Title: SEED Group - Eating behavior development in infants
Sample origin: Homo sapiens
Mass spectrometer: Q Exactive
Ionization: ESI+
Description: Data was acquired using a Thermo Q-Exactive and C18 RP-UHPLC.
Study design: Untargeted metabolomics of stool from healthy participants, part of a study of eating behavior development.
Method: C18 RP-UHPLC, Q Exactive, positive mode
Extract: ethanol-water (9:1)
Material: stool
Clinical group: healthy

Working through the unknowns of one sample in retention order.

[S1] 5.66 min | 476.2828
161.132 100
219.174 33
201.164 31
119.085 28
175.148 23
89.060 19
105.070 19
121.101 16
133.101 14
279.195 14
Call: Best ion formula, uncertain: C21H43NNaO9+. This ion alone may not settle the call. Estimated probability 0.83.
Fragment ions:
  89.060 = C4H9O2+
  105.070 = C8H9+
  119.085 = C9H11+
  121.101 = C9H13+
  161.132 = C12H17+
  175.148 = C13H19+
  201.164 = C15H21+
  219.174 = C15H23O+

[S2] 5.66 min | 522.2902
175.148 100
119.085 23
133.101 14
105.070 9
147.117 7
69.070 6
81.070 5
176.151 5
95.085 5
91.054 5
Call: C24H44NO11+; most likely C24H40O11 as [M+NH4]+. No structure assigned. Estimated probability 0.77.
Fragment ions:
  69.070 = C5H9+
  81.070 = C6H9+
  91.054 = C7H7+
  95.085 = C7H11+
  105.070 = C8H9+
  119.085 = C9H11+
  147.117 = C11H15+
  175.148 = C13H19+

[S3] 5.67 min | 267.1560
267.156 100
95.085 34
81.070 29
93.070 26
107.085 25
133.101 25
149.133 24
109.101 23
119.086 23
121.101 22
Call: Best ion formula, uncertain: C13H24NaO4+. This ion alone may not settle the call. Estimated probability 0.87.
Fragment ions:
  81.070 = C6H9+ loss of C7H15NaO4
  93.070 = C7H9+ loss of C6H15NaO4
  95.085 = C7H11+ loss of C6H13NaO4
  107.085 = C8H11+ loss of C5H13NaO4
  109.101 = C8H13+ loss of C5H11NaO4
  119.086 = C9H11+ loss of C4H13NaO4
  121.101 = C9H13+ loss of C4H11NaO4
  149.133 = C11H17+ loss of C2H7NaO4
  267.156 = precursor

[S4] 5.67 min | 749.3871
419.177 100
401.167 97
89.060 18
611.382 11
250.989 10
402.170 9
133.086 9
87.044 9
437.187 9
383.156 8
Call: Low-mass fragments fit 89.060 C4H9O2+, 87.044 C4H7O2+.

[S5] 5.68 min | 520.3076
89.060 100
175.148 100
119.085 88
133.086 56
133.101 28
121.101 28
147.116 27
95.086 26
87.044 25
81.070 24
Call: Best ion formula, uncertain: C23H47NNaO10+. This ion alone may not settle the call. Estimated probability 0.87.
Fragment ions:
  81.070 = C6H9+
  87.044 = C4H7O2+
  89.060 = C4H9O2+
  95.086 = C7H11+
  119.085 = C9H11+
  121.101 = C9H13+
  147.116 = C11H15+
  175.148 = C13H19+

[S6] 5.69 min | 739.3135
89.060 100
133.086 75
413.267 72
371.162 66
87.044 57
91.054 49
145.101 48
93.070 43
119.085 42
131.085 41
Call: Low-mass fragments fit 145.101 C11H13+, 131.085 C10H11+, 119.085 C9H11+, 93.070 C7H9+, 91.054 C7H7+, 89.060 C4H9O2+, 87.044 C4H7O2+. Candidate ion formulas, none certain: C29H56O19P+ (score 0.26, explains 100%); C31H51N2O18+ (score 0.23, explains 100%); C36H51O16+ (score 0.16, explains 100%).

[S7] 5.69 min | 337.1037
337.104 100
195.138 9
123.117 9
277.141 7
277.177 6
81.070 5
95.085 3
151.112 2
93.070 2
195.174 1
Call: Ion formula C18H18NaO5+; adduct and structure open. This ion alone may not settle the call.

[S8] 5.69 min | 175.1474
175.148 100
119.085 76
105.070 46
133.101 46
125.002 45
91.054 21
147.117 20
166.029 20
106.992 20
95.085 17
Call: Neutral losses: C2H4 to 147.117, C4H8 to 119.085. Low-mass fragments fit 147.117 C11H15+, 119.085 C9H11+, 105.070 C8H9+, 95.085 C7H11+, 91.054 C7H7+.

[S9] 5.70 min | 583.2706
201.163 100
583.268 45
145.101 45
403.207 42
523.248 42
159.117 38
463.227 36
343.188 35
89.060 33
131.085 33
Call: C27H44NaO12+; most likely C27H44O12 as [M+Na]+. No structure assigned. This ion alone may not settle the call. Estimated probability 0.84.
Fragment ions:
  89.060 = C4H9O2+
  131.085 = C10H11+
  145.101 = C11H13+
  159.117 = C12H15+
  201.163 = C15H21+
  343.188 = C19H28NaO4+
  403.207 = C21H32NaO6+ loss of C6H12O6
  583.268 = precursor

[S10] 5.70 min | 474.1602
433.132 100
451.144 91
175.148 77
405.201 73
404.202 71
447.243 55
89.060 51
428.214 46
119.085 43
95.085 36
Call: Low-mass fragments fit 119.085 C9H11+, 95.085 C7H11+, 89.060 C4H9O2+.

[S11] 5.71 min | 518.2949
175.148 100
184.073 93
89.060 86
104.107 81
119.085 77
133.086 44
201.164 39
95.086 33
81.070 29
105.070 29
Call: Low-mass fragments fit 119.085 C9H11+, 105.070 C8H9+, 104.107 C5H14NO+, 95.086 C7H11+, 89.060 C4H9O2+, 81.070 C6H9+.

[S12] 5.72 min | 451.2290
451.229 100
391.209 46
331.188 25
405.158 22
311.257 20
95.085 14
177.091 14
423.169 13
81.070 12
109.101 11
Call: Neutral losses: C2H4O2 to 391.209. Low-mass fragments fit 109.101 C8H13+, 95.085 C7H11+, 81.070 C6H9+.

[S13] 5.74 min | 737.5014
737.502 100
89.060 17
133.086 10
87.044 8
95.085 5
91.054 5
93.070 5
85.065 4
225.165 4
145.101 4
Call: Likely PPG (12), CC(O)COC(C)COC(C)COC(C)COC(C)COC(C)COC(C)COC(C)COC(C)COC(C)COC(C)COC(C)CO (C36H74O13, [M+Na]+). Likely class: Organooxygen compounds. This ion alone may not settle the call. Estimated probability 0.76.
Fragment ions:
  85.065 = C5H9O+
  87.044 = C4H7O2+
  89.060 = C4H9O2+ from *COC(C)CO
  91.054 = C7H7+
  93.070 = C7H9+
  95.085 = C7H11+
  145.101 = C11H13+
  737.502 = precursor

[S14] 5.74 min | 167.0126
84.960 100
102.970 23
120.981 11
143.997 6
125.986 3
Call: Likely inorganic or metal-containing ion. Estimated probability 0.80.

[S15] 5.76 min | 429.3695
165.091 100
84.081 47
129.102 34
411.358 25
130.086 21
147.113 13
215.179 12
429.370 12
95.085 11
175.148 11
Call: Neutral losses: H2O to 411.358. Candidate ion formulas, none certain: C24H49N2O4+ (score 0.82, explains 97%). Top candidate: [M+H]+ of C24H48N2O4. Assuming C24H49N2O4+: assigned ions: 411.358 C24H47N2O3+, 215.179 C16H23+, 175.148 C13H19+, 165.091 C10H13O2+, 147.113 C6H15N2O2+, 130.086 C6H12NO2+, 129.102 C6H13N2O+, 95.085 C7H11+, 84.081 C5H10N+.

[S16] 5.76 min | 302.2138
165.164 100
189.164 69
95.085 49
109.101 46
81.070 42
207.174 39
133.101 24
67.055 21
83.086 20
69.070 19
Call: Best ion formula, uncertain: C16H32NO2S+. Estimated probability 0.81.
Fragment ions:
  67.055 = C5H7+
  69.070 = C5H9+
  81.070 = C6H9+
  83.086 = C6H11+
  95.085 = C7H11+
  109.101 = C8H13+ loss of C8H19NO2S
  165.164 = C12H21+ loss of C4H11NO2S
  189.164 = C14H21+ loss of C2H11NO2S
  207.174 = C14H23O+ loss of C2H9NOS

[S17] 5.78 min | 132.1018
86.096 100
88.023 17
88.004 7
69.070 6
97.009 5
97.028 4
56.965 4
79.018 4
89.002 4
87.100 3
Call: [M+H]+ of C6H13NO2; a weak lead is Leucine, CC(C)CC(N)C(=O)O or something close to it. Estimated probability 0.50.
Fragment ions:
  69.070 = C5H9+ loss of CH5NO2
  86.096 = C5H12N+ loss of CH2O2
Candidates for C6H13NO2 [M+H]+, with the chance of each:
  50% Leucine, CC(C)CC(N)C(=O)O
  8% Isoleucine, CCC(C)C(N)C(=O)O
  3% Norleucine, CCCCC(N)C(=O)O
  39% something else

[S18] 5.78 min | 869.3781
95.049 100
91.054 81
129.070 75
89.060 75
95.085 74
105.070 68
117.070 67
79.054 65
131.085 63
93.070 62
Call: Best ion formula, uncertain: C40H62NaO19+. The call may need more than this one scan. Estimated probability 0.71.
Fragment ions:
  79.054 = C6H7+
  89.060 = C4H9O2+
  91.054 = C7H7+
  93.070 = C7H9+
  95.049 = C6H7O+
  95.085 = C7H11+
  105.070 = C8H9+
  117.070 = C9H9+
  129.070 = C10H9+
  131.085 = C10H11+

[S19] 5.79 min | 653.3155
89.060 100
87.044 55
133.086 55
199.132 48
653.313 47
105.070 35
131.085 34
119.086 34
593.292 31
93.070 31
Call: Candidate ion formulas, none certain: C33H49O13+ (score 0.77, explains 95%). Top candidate: [M+H]+ of C33H48O13. Assuming C33H49O13+: main product ions: 199.132 C11H19O3+, 131.085 C10H11+, 119.086 C9H11+, 105.070 C8H9+, 93.070 C7H9+, 89.060 C4H9O2+, 87.044 C4H7O2+.

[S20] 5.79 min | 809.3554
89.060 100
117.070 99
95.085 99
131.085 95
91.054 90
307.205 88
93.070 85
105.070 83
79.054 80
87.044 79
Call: Low-mass fragments fit 131.085 C10H11+, 117.070 C9H9+, 105.070 C8H9+, 95.085 C7H11+, 93.070 C7H9+, 91.054 C7H7+, 89.060 C4H9O2+, 87.044 C4H7O2+, 79.054 C6H7+.

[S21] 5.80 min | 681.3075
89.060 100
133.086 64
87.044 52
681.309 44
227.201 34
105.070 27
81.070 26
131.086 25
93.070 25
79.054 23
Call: Low-mass fragments fit 131.086 C10H11+, 105.070 C8H9+, 93.070 C7H9+, 89.060 C4H9O2+, 87.044 C4H7O2+, 81.070 C6H9+, 79.054 C6H7+. Candidate ion formulas, none certain: C29H49N2O16+ (score 0.28, explains 100%).

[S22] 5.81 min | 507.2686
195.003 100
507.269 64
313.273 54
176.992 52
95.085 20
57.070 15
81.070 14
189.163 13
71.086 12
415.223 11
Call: Likely the lipid LPG 16:0 (C22H45O9P, [M+Na]+). Estimated probability 0.84.
Fragment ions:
  57.070 = C4H9+
  71.086 = C5H11+
  81.070 = C6H9+
  95.085 = C7H11+
  176.992 = C3H7NaO5P+
  189.163 = C14H21+
  195.003 = C3H9NaO6P+
  313.273 = C19H37O3+ loss of C3H8NaO6P
  507.269 = precursor

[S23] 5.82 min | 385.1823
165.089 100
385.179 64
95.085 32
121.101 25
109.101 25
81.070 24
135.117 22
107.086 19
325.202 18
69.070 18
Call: Low-mass fragments fit 135.117 C10H15+, 121.101 C9H13+, 109.101 C8H13+, 107.086 C8H11+, 95.085 C7H11+, 81.070 C6H9+, 69.070 C5H9+. Candidate ion formulas, none certain: C17H30NaO8+ (score 0.22, explains 95%).

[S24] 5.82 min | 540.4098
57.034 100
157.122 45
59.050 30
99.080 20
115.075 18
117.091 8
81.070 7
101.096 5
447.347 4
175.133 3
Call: C27H58NO9+; most likely C27H54O9 as [M+NH4]+. No structure assigned. Likely class: Organooxygen compounds. Estimated probability 0.89.
Fragment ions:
  57.034 = C3H5O+
  59.050 = C3H7O+
  81.070 = C6H9+
  99.080 = C6H11O+
  101.096 = C6H13O+
  115.075 = C6H11O2+
  117.091 = C6H13O2+
  157.122 = C9H17O2+
Candidates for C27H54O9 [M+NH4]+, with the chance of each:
  19% C=CCOCC(C)OCC(C)OCC(C)OCC(C)OCC(C)OCC(C)OCC(C)OCC(C)O (in silico)
  3% C=CCOC(C)COC(C)COC(C)COC(C)COC(C)COC(C)COC(C)COC(C)CO (in silico)
  78% something else

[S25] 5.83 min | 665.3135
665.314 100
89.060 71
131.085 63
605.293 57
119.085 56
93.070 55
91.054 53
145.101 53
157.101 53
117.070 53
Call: C32H50NaO13+; most likely C32H50O13 as [M+Na]+. No structure assigned. This ion alone may not settle the call. Estimated probability 0.78.
Fragment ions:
  89.060 = C4H9O2+
  91.054 = C7H7+
  93.070 = C7H9+
  117.070 = C9H9+
  119.085 = C9H11+
  131.085 = C10H11+
  145.101 = C11H13+
  157.101 = C12H13+
  605.293 = C30H46NaO11+ loss of C2H4O2
  665.314 = precursor

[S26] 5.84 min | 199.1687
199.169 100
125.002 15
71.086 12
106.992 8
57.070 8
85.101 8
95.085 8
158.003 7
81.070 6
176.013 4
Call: Best ion formula, uncertain: C12H23O2+. May be an in-source fragment. Estimated probability 0.83.
Fragment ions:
  57.070 = C4H9+ loss of C8H14O2
  71.086 = C5H11+ loss of C7H12O2
  81.070 = C6H9+ loss of C6H14O2
  85.101 = C6H13+ loss of C6H10O2
  95.085 = C7H11+ loss of C5H12O2
  199.169 = precursor

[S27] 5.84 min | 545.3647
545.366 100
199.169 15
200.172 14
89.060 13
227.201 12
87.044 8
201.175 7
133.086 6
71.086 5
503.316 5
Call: Best ion formula, uncertain: C27H54NaO9+. Estimated probability 0.56.
Fragment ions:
  71.086 = C5H11+
  87.044 = C4H7O2+
  89.060 = C4H9O2+
  199.169 = C12H23O2+
  227.201 = C14H27O2+
  503.316 = C24H48NaO9+ loss of C3H6
  545.366 = precursor
Candidates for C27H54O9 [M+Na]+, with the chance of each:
  29% CCCCCCCCCC(=O)OCCOCCOCCOCCOCCOCCOCCOC(C)C
  9% CCCCCCCCCCCC(=O)OCCOCCOCCOCCOCCOCCOCCOC
  4% heptacos-1-ene-4,6,8,10,12,14,16,18,24-nonol, C=CCC(O)CC(O)CC(O)CC(O)CC(O)CC(O)CC(O)CC(O)CCCCCC(O)CCC
  58% something else

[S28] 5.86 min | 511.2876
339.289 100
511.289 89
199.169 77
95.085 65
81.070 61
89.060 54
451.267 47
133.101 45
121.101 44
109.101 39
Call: Best ion formula, uncertain: C26H40N4NaO5+. The call may need more than this one scan. Estimated probability 0.51.
Fragment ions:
  81.070 = C6H9+
  95.085 = C7H11+
  109.101 = C8H13+
  121.101 = C9H13+
  199.169 = C12H23O2+
  451.267 = C24H36N4NaO3+ loss of C2H4O2
  511.289 = precursor

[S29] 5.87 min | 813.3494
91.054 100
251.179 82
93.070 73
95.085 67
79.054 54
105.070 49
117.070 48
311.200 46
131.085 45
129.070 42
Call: Low-mass fragments fit 131.085 C10H11+, 129.070 C10H9+, 117.070 C9H9+, 105.070 C8H9+, 95.085 C7H11+, 93.070 C7H9+, 91.054 C7H7+, 79.054 C6H7+.

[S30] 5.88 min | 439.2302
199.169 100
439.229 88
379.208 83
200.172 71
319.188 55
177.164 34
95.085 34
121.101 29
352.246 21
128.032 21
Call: Best ion formula, uncertain: C21H36NaO8+. Estimated probability 0.63.
Fragment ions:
  95.085 = C7H11+
  121.101 = C9H13+
  177.164 = C13H21+
  199.169 = C12H23O2+
  319.188 = C17H28NaO4+ loss of C4H8O4
  379.208 = C19H32NaO6+ loss of C2H4O2
  439.229 = precursor

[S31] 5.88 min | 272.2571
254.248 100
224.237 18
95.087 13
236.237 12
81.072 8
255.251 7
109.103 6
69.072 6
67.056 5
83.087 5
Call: C16H34NO2+; most likely C16H33NO2 as [M+H]+. No structure assigned. A better scan would help confirm this. Estimated probability 0.83.
Fragment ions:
  224.237 = C15H30N+ loss of CH4O2
  236.237 = C16H30N+ loss of 2 H2O
  254.248 = C16H32NO+ loss of H2O

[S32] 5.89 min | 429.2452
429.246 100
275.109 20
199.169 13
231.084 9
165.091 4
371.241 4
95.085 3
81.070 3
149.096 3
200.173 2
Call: Tentatively CCCCCCCCCC(=O)OCCOCCOCCOCCOCC(=O)O (C20H38O8, [M+Na]+). Estimated probability 0.57.
Fragment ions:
  81.070 = C6H9+
  95.085 = C7H11+
  149.096 = C10H13O+
  165.091 = C10H13O2+
  199.169 = C12H23O2+
  231.084 = C8H16NaO6+ loss of C12H22O2
  275.109 = C10H20NaO7+ loss of C10H18O
  371.241 = C18H36NaO6+ loss of C2H2O2
  429.246 = precursor
Candidates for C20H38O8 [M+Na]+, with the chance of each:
  57% CCCCCCCCCC(=O)OCCOCCOCCOCCOCC(=O)O
  43% something else

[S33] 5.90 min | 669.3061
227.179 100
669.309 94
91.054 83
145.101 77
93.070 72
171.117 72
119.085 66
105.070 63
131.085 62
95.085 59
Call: Low-mass fragments fit 171.117 C13H15+, 145.101 C11H13+, 131.085 C10H11+, 119.085 C9H11+, 105.070 C8H9+, 95.085 C7H11+, 93.070 C7H9+, 91.054 C7H7+. Candidate ion formulas, none certain: C28H49N2O16+ (score 0.45, explains 100%).

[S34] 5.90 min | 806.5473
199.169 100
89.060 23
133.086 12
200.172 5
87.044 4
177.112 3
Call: Likely CCCCCCCCCC(=O)OCCOCCOCCOCCOCCOCCOCCOCCOCCOCCOCCOCCOCCOCCO (C38H76O16, [M+NH4]+). Likely class: Fatty Acyls. Estimated probability 0.73.
Fragment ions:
  87.044 = C4H7O2+
  89.060 = C4H9O2+ from *CCOCCO
  199.169 = C12H23O2+ from *CCOC(=O)CCCCCCCCC
Candidates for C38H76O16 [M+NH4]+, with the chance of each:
  73% CCCCCCCCCC(=O)OCCOCCOCCOCCOCCOCCOCCOCCOCCOCCOCCOCCOCCOCCO
  27% something else
